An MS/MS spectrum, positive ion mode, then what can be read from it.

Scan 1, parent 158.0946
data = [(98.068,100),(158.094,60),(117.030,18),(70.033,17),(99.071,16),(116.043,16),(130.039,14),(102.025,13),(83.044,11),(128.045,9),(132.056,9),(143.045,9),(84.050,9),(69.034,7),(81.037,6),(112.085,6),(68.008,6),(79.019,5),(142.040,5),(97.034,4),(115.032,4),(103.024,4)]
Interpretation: Fragments with one fitting formula: 69.034 C4H5O+. Eluted at 0.6 min.

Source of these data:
Source given for the study: Several mushrooms species
Acquired on: impact HD
Sample metadata: extract: methanol; material: mushroom fruiting body tissue; setting: wild collected, mushroom festival, rural
Study: Mount Pisgah Mushrooms 2019 Samples
